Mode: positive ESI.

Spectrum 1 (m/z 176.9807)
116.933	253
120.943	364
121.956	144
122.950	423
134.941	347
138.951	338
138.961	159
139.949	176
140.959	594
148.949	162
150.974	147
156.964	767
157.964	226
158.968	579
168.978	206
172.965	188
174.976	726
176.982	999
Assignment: Likely inorganic or metal-containing ion. Observed at 135 s.

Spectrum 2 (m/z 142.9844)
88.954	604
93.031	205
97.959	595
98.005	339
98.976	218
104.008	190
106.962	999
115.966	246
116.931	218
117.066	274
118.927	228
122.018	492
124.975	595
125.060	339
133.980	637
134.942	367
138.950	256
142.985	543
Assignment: Likely formula C2H6O3S2 ([M+H]+, ion C2H7O3S2+). Some main peaks are unassigned, so the spectrum may be mixed. Observed at 136 s.

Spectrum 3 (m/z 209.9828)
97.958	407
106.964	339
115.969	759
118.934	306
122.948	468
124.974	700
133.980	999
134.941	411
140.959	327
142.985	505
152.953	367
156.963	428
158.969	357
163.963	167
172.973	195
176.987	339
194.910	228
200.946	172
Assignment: Likely inorganic or metal-containing ion. Observed at 139 s.

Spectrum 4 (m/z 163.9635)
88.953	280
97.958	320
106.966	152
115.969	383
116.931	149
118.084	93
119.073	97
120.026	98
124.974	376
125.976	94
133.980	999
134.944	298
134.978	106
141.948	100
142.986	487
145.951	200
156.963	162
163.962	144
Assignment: Likely inorganic or metal-containing ion. Observed at 142 s.

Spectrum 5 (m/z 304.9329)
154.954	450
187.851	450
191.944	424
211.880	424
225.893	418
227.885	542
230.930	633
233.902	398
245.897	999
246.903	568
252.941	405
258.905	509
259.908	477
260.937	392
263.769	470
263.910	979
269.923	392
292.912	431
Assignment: Likely inorganic or metal-containing ion. Observed at 139 s.

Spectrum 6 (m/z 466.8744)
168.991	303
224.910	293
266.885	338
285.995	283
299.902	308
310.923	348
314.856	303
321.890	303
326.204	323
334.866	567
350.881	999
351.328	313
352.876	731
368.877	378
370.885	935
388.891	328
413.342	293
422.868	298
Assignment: Likely inorganic or metal-containing ion. Observed at 141 s.

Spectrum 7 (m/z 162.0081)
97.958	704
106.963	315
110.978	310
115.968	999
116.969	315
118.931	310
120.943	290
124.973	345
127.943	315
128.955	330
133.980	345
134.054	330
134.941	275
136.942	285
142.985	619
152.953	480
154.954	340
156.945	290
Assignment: Likely inorganic or metal-containing ion. Observed at 142 s.

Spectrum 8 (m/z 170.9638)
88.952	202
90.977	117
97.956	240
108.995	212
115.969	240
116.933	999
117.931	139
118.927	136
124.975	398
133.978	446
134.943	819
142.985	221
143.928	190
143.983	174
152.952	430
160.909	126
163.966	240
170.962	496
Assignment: Likely inorganic or metal-containing ion. Observed at 131 s.

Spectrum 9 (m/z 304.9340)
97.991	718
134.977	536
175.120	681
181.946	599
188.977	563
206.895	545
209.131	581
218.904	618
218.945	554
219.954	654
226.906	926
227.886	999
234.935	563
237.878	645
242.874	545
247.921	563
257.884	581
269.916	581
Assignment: Likely inorganic or metal-containing ion. Observed at 130 s.

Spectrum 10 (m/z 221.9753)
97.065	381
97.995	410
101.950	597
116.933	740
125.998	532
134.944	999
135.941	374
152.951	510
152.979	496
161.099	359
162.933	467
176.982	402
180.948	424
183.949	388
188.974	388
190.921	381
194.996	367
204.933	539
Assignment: Likely inorganic or metal-containing ion. Observed at 129 s.

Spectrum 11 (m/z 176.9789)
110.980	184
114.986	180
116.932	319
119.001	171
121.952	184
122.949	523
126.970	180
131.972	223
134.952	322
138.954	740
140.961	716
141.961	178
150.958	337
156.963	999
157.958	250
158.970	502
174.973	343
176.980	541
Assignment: Likely inorganic or metal-containing ion. Observed at 134 s.

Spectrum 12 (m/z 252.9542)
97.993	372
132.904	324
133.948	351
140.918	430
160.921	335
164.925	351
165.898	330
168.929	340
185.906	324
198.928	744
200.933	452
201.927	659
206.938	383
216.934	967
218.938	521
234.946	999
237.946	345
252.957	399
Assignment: Likely inorganic or metal-containing ion. Observed at 131 s.

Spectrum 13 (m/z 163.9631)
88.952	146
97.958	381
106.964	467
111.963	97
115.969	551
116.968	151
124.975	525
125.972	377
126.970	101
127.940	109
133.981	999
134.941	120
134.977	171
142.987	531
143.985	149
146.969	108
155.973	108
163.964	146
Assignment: Likely inorganic or metal-containing ion. Observed at 139 s.

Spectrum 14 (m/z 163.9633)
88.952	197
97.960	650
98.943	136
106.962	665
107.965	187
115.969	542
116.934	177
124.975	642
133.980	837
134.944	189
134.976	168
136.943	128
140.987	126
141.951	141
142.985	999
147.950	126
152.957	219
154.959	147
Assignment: Likely inorganic or metal-containing ion. Observed at 140 s.

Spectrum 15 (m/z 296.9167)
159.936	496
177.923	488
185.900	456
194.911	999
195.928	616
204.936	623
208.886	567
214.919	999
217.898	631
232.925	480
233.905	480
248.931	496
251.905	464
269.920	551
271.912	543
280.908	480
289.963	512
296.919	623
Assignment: Likely inorganic or metal-containing ion. Observed at 141 s.

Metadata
Species: Homo sapiens
Acquired on: maXis
Preparation in this study: Mucus samples analysed by UPLC-MS/MS on a maXis QTOF instrument.
This injection: material: sinus mucus
Data set: CF sinusitis samples
